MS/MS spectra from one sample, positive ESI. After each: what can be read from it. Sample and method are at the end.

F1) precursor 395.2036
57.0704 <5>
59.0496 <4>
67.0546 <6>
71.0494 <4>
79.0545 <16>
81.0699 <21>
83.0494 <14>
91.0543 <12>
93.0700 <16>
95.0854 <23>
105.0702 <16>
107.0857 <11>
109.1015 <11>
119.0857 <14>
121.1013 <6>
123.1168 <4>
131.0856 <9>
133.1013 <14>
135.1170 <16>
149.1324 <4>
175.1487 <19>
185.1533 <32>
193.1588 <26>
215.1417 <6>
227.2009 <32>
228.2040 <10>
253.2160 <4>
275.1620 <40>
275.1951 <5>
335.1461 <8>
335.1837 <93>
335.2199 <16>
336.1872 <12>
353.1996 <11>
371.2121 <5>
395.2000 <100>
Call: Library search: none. Candidate ion formulas, none certain: C19H32NaO7+ (96% of fragment height). Losses from the precursor: C2H4O2 to 335.1837. Small ions: 135.1170 C10H15+, 131.0856 C10H11+, 121.1013 C9H13+, 119.0857 C9H11+, 109.1015 C8H13+, 107.0857 C8H11+, 105.0702 C8H9+, 95.0854 C7H11+, 93.0700 C7H9+, 91.0543 C7H7+, 83.0494 C5H7O+, 81.0699 C6H9+, 79.0545 C6H7+, 67.0546 C5H7+, 57.0704 C4H9+. Elutes at 327 s.

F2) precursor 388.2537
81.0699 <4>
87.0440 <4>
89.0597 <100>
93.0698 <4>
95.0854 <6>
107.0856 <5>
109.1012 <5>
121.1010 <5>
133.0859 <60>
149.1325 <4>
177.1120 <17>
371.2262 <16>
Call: Likely Octaethylene glycol, OCCOCCOCCOCCOCCOCCOCCOCCO (C16H34O9, [M+NH4]+). Class: Organooxygen compounds. (p = 0.88). Elutes at 330 s.
Ranked candidates for C16H34O9 [M+NH4]+: Octaethylene glycol, OCCOCCOCCOCCOCCOCCOCCOCCO (0.88); none of these (0.12)
Peak formulas, by exact mass: 371.2262 C16H35O9+; 177.1120 C8H17O4+; 121.1010 C9H13+; 109.1012 C8H13+; 107.0856 C8H11+; 95.0854 C7H11+; 93.0698 C7H9+; 89.0597 C4H9O2+; 87.0440 C4H7O2+; 81.0699 C6H9+

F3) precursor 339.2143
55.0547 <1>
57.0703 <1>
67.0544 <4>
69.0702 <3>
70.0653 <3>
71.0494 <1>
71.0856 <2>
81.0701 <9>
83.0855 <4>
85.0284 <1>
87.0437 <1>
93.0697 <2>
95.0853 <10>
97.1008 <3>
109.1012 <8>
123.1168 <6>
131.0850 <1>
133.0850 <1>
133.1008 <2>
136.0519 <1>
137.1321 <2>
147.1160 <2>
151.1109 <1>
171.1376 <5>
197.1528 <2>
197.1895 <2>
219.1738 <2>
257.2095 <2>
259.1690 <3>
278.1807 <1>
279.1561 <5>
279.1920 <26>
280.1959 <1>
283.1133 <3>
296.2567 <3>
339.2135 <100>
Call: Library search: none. No formula scored well. Small ions: 147.1160 C11H15+, 137.1321 C10H17+, 123.1168 C9H15+, 109.1012 C8H13+, 97.1008 C7H13+, 95.0853 C7H11+, 93.0697 C7H9+, 87.0437 C4H7O2+, 83.0855 C6H11+, 81.0701 C6H9+, 71.0856 C5H11+, 71.0494 C4H7O+, 70.0653 C4H8N+, 69.0702 C5H9+, 67.0544 C5H7+. Elutes at 331 s.

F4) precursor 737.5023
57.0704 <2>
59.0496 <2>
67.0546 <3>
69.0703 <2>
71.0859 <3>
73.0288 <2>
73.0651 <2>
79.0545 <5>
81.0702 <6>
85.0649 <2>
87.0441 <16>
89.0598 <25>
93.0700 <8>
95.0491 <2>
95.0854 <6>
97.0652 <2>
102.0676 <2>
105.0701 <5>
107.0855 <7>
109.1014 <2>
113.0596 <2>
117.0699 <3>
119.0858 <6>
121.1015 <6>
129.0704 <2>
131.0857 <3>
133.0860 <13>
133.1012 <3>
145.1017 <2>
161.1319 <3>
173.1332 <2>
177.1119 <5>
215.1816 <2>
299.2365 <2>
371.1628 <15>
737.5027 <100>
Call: Likely PPG (12), CC(O)COC(C)COC(C)COC(C)COC(C)COC(C)COC(C)COC(C)COC(C)COC(C)COC(C)COC(C)CO (C36H74O13, [M+Na]+). Class: Organooxygen compounds. Another ion of the same compound would help confirm this. (p = 0.76). Elutes at 344 s.
Peak formulas, by exact mass: 737.5027 C36H74NaO13+ precursor; 299.2365 C21H31O+; 177.1119 C8H17O4+; 173.1332 C13H17+; 161.1319 C12H17+; 145.1017 C11H13+; 131.0857 C10H11+; 129.0704 C10H9+; 121.1015 C9H13+; 119.0858 C9H11+; 117.0699 C9H9+; 113.0596 C6H9O2+; 109.1014 C8H13+; 107.0855 C8H11+; 105.0701 C8H9+; 97.0652 C6H9O+; 95.0854 C7H11+; 95.0491 C6H7O+; 93.0700 C7H9+; 89.0598 C4H9O2+; 87.0441 C4H7O2+; 85.0649 C5H9O+; 81.0702 C6H9+; 79.0545 C6H7+; 73.0651 C4H9O+; 73.0288 C3H5O2+; 71.0859 C5H11+; 69.0703 C5H9+; 67.0546 C5H7+; 59.0496 C3H7O+; 57.0704 C4H9+

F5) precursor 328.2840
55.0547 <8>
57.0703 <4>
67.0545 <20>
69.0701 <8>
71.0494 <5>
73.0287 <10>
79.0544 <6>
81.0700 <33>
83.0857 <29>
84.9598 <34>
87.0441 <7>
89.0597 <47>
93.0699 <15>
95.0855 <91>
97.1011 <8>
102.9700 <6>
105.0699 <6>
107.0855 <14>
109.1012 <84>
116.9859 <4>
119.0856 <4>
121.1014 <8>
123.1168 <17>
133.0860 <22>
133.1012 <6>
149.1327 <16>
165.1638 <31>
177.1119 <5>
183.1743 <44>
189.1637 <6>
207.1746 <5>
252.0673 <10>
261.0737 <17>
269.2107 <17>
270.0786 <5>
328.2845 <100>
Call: Likely formula C19H38NO3 ([M]+, ion C19H38NO3+). (p = 0.71). Elutes at 346 s.
Peak formulas, by exact mass: 328.2845 C19H38NO3+ precursor; 269.2107 C16H29O3+; 183.1743 C12H23O+; 165.1638 C12H21+; 149.1327 C11H17+; 123.1168 C9H15+; 121.1014 C9H13+; 119.0856 C9H11+; 109.1012 C8H13+; 107.0855 C8H11+; 105.0699 C8H9+; 97.1011 C7H13+; 95.0855 C7H11+; 93.0699 C7H9+; 87.0441 C4H7O2+; 83.0857 C6H11+; 81.0700 C6H9+; 79.0544 C6H7+; 73.0287 C3H5O2+; 71.0494 C4H7O+; 69.0701 C5H9+; 67.0545 C5H7+; 57.0703 C4H9+; 55.0547 C4H7+

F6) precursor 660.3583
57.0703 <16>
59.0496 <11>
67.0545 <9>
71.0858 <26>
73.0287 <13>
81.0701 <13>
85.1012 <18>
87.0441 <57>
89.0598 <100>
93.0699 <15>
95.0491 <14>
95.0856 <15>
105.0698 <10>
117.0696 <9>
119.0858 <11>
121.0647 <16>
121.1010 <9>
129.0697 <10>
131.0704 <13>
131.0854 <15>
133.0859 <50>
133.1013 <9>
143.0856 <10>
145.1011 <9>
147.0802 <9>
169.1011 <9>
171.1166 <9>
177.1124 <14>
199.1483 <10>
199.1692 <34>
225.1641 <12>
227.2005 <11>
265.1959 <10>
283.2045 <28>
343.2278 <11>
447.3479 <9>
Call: Likely formula C32H50O13 ([M+NH4]+, ion C32H54NO13+). (p = 0.80). Elutes at 351 s.
Peak formulas, by exact mass: 447.3479 C28H47O4+; 343.2278 C22H31O3+; 283.2045 C20H27O+; 265.1959 C20H25+; 227.2005 C14H27O2+; 225.1641 C17H21+; 199.1692 C12H23O2+; 199.1483 C15H19+; 177.1124 C8H17O4+; 171.1166 C13H15+; 169.1011 C13H13+; 147.0802 C10H11O+; 145.1011 C11H13+; 143.0856 C11H11+; 131.0854 C10H11+; 131.0704 C6H11O3+; 129.0697 C10H9+; 121.1010 C9H13+; 121.0647 C8H9O+; 119.0858 C9H11+; 117.0696 C9H9+; 105.0698 C8H9+; 95.0856 C7H11+; 95.0491 C6H7O+; 93.0699 C7H9+; 89.0598 C4H9O2+; 87.0441 C4H7O2+; 85.1012 C6H13+; 81.0701 C6H9+; 73.0287 C3H5O2+; 71.0858 C5H11+; 67.0545 C5H7+; 59.0496 C3H7O+; 57.0703 C4H9+

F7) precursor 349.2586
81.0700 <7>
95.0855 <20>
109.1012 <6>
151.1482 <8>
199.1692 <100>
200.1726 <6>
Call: Likely 2-[2-[2-(2-hydroxyethoxy)ethoxy]ethoxy]ethyl decanoate, CCCCCCCCCC(=O)OCCOCCOCCOCCO (C18H36O6, [M+H]+). (p = 0.71). Elutes at 351 s.
Ranked candidates for C18H36O6 [M+H]+: 2-[2-[2-(2-hydroxyethoxy)ethoxy]ethoxy]ethyl decanoate, CCCCCCCCCC(=O)OCCOCCOCCOCCO (0.71); none of these (0.29)
Peak formulas, by exact mass: 199.1692 C12H23O2+; 151.1482 C11H19+; 109.1012 C8H13+; 95.0855 C7H11+; 81.0700 C6H9+

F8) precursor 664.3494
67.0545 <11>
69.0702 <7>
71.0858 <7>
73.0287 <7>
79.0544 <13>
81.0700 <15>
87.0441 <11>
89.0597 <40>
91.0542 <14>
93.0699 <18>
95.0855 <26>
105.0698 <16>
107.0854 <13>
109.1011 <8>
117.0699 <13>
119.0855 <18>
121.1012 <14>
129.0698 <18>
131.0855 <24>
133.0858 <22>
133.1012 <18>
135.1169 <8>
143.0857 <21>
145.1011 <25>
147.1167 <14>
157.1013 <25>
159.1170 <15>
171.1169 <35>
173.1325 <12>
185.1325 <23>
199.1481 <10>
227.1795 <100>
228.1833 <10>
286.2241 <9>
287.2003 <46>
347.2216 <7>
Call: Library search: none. Candidate ion formulas, none certain: C38H50NO9+ (100% of fragment height). Small ions: 173.1325 C13H17+, 171.1169 C13H15+, 159.1170 C12H15+, 157.1013 C12H13+, 147.1167 C11H15+, 145.1011 C11H13+, 143.0857 C11H11+, 135.1169 C10H15+, 131.0855 C10H11+, 129.0698 C10H9+, 121.1012 C9H13+, 119.0855 C9H11+, 117.0699 C9H9+, 109.1011 C8H13+, 107.0854 C8H11+, 105.0698 C8H9+, 95.0855 C7H11+, 93.0699 C7H9+, 91.0542 C7H7+, 89.0597 C4H9O2+, 87.0441 C4H7O2+, 81.0700 C6H9+, 79.0544 C6H7+, 73.0287 C3H5O2+, 71.0858 C5H11+, 69.0702 C5H9+, 67.0545 C5H7+. Elutes at 358 s.

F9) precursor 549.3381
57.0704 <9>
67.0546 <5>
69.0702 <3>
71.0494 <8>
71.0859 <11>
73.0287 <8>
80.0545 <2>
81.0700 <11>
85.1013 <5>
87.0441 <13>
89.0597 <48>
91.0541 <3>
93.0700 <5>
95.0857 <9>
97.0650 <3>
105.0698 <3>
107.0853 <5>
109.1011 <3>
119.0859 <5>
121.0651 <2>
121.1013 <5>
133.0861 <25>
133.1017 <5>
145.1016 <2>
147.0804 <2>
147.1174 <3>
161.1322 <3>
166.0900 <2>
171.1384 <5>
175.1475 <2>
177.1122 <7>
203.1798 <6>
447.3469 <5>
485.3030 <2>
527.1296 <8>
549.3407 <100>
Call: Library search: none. Candidate ion formulas, none certain: C26H49N2O10+ (95% of fragment height). Small ions: 171.1384 C10H19O2+, 161.1322 C12H17+, 147.1174 C11H15+, 121.1013 C9H13+, 119.0859 C9H11+, 109.1011 C8H13+, 107.0853 C8H11+, 105.0698 C8H9+, 97.0650 C6H9O+, 95.0857 C7H11+, 93.0700 C7H9+, 91.0541 C7H7+, 89.0597 C4H9O2+, 87.0441 C4H7O2+, 85.1013 C6H13+, 81.0700 C6H9+, 73.0287 C3H5O2+, 71.0859 C5H11+, 71.0494 C4H7O+, 69.0702 C5H9+, 67.0546 C5H7+, 57.0704 C4H9+. Elutes at 369 s.

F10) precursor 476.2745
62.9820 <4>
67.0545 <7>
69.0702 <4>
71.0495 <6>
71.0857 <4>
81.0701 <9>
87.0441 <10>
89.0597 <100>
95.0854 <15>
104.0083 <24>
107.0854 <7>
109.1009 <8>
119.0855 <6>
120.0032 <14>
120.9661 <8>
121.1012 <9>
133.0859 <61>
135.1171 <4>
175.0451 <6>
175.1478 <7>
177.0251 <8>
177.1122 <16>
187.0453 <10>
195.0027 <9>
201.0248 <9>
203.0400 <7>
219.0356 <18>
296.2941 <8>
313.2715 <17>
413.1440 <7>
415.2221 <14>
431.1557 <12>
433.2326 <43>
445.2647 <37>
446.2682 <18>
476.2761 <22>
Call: Likely the lipid LPE 16:0 (C21H44NO7P, [M+Na]+). This scan alone may not settle the call. (p = 0.76). Elutes at 370 s.
Peak formulas, by exact mass: 476.2761 C21H44NNaO7P+ precursor; 433.2326 C19H39NaO7P+; 415.2221 C19H37NaO6P+; 296.2941 C19H38NO+; 195.0027 C3H9NaO6P+; 177.1122 C8H17O4+; 175.1478 C13H19+; 121.1012 C9H13+; 119.0855 C9H11+; 109.1009 C8H13+; 107.0854 C8H11+; 95.0854 C7H11+; 89.0597 C4H9O2+; 87.0441 C4H7O2+; 81.0701 C6H9+; 71.0495 C4H7O+; 67.0545 C5H7+

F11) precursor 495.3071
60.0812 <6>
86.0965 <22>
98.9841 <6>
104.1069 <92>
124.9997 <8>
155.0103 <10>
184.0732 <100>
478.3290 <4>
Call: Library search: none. No formula scored well. Small ions: 104.1069 C5H14NO+, 86.0965 C5H12N+, 60.0812 C3H10N+. Elutes at 371 s.

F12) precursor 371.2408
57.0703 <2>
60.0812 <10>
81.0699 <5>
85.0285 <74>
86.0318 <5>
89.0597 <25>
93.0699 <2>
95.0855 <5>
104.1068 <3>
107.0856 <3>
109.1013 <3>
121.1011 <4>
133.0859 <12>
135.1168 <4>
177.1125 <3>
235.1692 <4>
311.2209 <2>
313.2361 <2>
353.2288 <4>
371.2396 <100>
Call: Ion formula probably C18H36NaO6+. Another ion of the same compound would help confirm this. (p = 0.60). Elutes at 372 s.
Peak formulas, by exact mass: 371.2396 C18H36NaO6+ precursor; 353.2288 C18H34NaO5+; 235.1692 C15H23O2+; 135.1168 C10H15+; 121.1011 C9H13+; 109.1013 C8H13+; 95.0855 C7H11+; 89.0597 C4H9O2+; 85.0285 C4H5O2+; 81.0699 C6H9+

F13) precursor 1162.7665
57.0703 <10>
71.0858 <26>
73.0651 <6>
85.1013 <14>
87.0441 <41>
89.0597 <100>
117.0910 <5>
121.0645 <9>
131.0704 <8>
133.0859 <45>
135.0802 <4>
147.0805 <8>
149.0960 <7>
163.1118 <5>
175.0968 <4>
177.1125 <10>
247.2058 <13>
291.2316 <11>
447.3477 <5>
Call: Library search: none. No formula scored well. Small ions: 149.0960 C10H13O+, 131.0704 C6H11O3+, 89.0597 C4H9O2+, 87.0441 C4H7O2+, 85.1013 C6H13+, 73.0651 C4H9O+, 71.0858 C5H11+, 57.0703 C4H9+. Elutes at 394 s.

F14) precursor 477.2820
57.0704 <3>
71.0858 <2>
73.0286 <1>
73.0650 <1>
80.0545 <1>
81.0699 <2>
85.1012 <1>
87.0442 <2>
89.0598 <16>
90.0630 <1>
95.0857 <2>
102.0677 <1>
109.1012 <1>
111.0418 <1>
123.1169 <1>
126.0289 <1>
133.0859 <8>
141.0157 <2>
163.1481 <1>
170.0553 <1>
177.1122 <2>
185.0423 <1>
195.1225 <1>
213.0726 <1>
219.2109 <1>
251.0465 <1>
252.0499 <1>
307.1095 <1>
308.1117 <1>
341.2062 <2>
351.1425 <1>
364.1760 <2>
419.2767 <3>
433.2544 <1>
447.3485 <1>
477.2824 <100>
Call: Ion formula probably C25H42NaO7+. (p = 0.77). Elutes at 405 s.
Peak formulas, by exact mass: 477.2824 C25H42NaO7+ precursor; 433.2544 C23H38NaO6+; 419.2767 C23H40NaO5+; 351.1425 C16H24NaO7+; 219.2109 C16H27+; 213.0726 C8H14NaO5+; 195.1225 C8H19O5+; 185.0423 C6H10NaO5+; 163.1481 C12H19+; 141.0157 C4H6NaO4+; 123.1169 C9H15+; 111.0418 C4H8NaO2+; 109.1012 C8H13+; 95.0857 C7H11+; 87.0442 C4H7O2+; 85.1012 C6H13+; 81.0699 C6H9+; 73.0650 C4H9O+; 73.0286 C3H5O2+; 71.0858 C5H11+; 57.0704 C4H9+

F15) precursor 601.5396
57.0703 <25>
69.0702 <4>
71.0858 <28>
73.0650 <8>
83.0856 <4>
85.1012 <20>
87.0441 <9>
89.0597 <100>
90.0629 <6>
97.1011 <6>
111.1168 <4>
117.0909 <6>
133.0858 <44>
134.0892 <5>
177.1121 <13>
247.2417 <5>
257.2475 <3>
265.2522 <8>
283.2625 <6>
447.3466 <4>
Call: Ion formula probably C36H73O6+. (p = 0.68). Elutes at 410 s.
Peak formulas, by exact mass: 283.2625 C18H35O2+; 265.2522 C18H33O+; 247.2417 C18H31+; 117.0909 C6H13O2+; 97.1011 C7H13+; 87.0441 C4H7O2+; 85.1012 C6H13+; 83.0856 C6H11+; 73.0650 C4H9O+; 71.0858 C5H11+; 57.0703 C4H9+

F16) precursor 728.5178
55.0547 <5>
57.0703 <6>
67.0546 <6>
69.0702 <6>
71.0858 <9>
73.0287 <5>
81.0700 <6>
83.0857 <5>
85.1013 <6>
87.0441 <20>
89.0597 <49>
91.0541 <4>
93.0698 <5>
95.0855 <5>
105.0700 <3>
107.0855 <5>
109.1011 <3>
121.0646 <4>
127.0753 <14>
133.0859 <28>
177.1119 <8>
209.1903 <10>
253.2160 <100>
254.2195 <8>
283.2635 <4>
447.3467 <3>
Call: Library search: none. Candidate ion formulas, none certain: C40H75NO8P+ (96% of fragment height). Small ions: 127.0753 C7H11O2+, 107.0855 C8H11+, 95.0855 C7H11+, 93.0698 C7H9+, 89.0597 C4H9O2+, 87.0441 C4H7O2+, 85.1013 C6H13+, 81.0700 C6H9+, 71.0858 C5H11+, 69.0702 C5H9+, 67.0546 C5H7+, 57.0703 C4H9+. Elutes at 415 s.

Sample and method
Species: Homo sapiens
Instrument: Q Exactive
Study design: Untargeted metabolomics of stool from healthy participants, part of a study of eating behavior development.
Clinical group: healthy
Material: stool
Extract: ethanol-water (9:1)
Method: C18 RP-UHPLC, Q Exactive, positive mode
Title: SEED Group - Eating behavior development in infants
